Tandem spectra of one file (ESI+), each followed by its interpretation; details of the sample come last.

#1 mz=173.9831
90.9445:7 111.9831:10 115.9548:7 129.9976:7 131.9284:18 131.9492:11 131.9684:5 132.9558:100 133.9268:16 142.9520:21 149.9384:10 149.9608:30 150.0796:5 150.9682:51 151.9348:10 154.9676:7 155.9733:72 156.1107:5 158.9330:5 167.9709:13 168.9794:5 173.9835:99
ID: Likely inorganic or metal-containing ion. (p = 0.80). Retention 14.3 min.

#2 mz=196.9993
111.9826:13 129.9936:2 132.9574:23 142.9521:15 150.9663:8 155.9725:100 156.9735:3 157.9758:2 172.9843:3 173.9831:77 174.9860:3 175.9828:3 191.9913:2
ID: Likely inorganic or metal-containing ion. (p = 0.80). Retention 14.4 min.

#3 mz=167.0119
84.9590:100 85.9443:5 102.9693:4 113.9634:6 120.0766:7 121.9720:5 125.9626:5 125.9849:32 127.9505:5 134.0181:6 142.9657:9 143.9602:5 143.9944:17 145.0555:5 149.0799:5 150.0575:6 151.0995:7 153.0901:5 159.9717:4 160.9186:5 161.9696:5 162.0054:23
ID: Likely inorganic or metal-containing ion. (p = 0.80). Retention 14.2 min.

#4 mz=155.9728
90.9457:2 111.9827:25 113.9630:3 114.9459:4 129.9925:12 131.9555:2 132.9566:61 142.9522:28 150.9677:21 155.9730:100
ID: Likely inorganic or metal-containing ion. (p = 0.80). Retention 14.4 min.

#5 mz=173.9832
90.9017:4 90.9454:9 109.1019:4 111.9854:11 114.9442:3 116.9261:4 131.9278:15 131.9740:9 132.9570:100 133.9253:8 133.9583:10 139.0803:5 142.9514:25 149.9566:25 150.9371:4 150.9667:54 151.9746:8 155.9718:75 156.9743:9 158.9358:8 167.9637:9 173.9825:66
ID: Likely inorganic or metal-containing ion. (p = 0.80). Retention 14.3 min.

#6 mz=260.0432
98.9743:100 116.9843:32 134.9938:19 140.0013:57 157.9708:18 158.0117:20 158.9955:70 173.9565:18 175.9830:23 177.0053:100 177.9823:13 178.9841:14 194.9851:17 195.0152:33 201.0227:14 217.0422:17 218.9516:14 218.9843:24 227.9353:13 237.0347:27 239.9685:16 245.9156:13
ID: Likely calcium adduct ion: CaC8H14NO6+. A better scan would help confirm this. (p = 0.93). Retention 14.4 min.

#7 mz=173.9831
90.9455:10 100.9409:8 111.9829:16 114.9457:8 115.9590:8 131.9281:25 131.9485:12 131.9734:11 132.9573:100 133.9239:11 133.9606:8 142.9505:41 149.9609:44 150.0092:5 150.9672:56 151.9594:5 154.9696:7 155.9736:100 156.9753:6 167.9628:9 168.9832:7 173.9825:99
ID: Likely inorganic or metal-containing ion. (p = 0.80). Retention 14.3 min.

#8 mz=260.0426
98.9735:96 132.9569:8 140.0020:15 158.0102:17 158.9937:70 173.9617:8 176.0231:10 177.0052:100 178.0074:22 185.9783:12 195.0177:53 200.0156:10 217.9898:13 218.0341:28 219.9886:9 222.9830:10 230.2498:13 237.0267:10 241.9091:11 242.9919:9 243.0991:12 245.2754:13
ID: Likely calcium adduct ion: CaC8H14NO6+. (p = 0.95). Retention 14.5 min.

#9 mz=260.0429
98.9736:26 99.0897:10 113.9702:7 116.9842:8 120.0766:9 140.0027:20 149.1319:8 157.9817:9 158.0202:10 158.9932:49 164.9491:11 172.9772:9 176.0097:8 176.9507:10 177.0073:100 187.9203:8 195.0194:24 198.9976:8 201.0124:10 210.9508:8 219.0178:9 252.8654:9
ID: Likely calcium adduct ion: CaC8H14NO6+. A better scan would help confirm this. (p = 0.93). Retention 14.4 min.

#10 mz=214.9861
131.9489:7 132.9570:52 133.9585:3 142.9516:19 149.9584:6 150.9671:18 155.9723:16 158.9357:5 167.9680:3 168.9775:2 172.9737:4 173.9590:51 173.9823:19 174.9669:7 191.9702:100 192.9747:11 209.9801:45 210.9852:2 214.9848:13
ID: Likely inorganic or metal-containing ion. (p = 0.80). Retention 14.2 min.

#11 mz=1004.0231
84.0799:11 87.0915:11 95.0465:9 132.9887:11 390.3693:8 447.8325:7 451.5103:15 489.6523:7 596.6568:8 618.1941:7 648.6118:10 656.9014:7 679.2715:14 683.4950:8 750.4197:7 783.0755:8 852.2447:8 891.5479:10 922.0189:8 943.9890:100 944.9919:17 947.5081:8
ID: Formula: undetermined. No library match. Retention 14.5 min.

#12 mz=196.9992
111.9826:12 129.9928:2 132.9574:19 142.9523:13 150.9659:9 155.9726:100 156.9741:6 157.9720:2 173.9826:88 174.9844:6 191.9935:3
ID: Likely inorganic or metal-containing ion. (p = 0.80). Retention 14.5 min.

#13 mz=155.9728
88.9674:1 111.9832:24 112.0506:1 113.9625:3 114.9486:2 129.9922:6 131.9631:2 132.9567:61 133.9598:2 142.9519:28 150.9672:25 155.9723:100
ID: Likely inorganic or metal-containing ion. (p = 0.80). Retention 14.5 min.

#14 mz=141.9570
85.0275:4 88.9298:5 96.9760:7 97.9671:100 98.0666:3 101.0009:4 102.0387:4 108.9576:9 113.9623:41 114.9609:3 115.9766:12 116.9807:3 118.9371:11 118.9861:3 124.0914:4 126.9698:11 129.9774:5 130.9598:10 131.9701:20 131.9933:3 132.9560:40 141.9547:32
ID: Likely inorganic or metal-containing ion. (p = 0.80). Retention 14.2 min.

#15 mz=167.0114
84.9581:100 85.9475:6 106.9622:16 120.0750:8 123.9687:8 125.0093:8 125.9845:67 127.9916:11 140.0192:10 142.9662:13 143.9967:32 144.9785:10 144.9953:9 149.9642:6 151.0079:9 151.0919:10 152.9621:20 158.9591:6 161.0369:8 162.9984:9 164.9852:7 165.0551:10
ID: Likely calcium adduct ion: CaC5H7N2O2+. A better scan would help confirm this. (p = 0.59). Retention 14.4 min.

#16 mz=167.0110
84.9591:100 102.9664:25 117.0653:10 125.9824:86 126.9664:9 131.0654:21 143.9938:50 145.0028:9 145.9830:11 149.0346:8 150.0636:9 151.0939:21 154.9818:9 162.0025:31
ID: Likely inorganic or metal-containing ion. (p = 0.80). Retention 14.3 min.

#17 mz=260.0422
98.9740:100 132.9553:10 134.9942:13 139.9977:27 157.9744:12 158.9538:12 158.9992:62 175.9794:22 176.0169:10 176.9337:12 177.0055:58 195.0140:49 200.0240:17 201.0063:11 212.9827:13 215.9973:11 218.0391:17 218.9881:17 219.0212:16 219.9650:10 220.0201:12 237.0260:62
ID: Likely calcium adduct ion: CaC8H14NO6+. A better scan would help confirm this. (p = 0.93). Retention 14.5 min.

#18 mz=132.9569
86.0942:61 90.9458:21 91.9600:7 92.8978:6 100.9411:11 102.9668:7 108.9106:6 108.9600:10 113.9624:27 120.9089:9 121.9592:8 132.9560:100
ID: Likely iron adduct ion: FeC2H5O3+. (p = 0.97). Retention 14.2 min.

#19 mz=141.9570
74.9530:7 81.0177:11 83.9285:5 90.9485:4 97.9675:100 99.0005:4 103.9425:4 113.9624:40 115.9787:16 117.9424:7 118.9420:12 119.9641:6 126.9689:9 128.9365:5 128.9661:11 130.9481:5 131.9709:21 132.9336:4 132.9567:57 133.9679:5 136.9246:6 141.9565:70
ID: Likely inorganic or metal-containing ion. (p = 0.80). Retention 14.2 min.

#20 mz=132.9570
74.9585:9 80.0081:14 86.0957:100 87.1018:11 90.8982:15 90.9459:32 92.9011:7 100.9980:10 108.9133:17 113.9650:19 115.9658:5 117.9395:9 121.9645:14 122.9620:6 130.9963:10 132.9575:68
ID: Likely iron adduct ion: FeC2H5O3+. A better scan would help confirm this. (p = 0.95). Retention 14.3 min.

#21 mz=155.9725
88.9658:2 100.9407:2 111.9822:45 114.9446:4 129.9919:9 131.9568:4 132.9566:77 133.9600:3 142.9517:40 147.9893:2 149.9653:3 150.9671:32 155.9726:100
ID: Likely inorganic or metal-containing ion. (p = 0.80). Retention 14.5 min.

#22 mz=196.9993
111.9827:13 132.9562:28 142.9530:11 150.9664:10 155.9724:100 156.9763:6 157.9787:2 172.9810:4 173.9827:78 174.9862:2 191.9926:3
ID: Likely inorganic or metal-containing ion. (p = 0.80). Retention 14.5 min.

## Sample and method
Instrument: maXis
Sample: run type: blank
Project: CalTech murine model autism study
Accession: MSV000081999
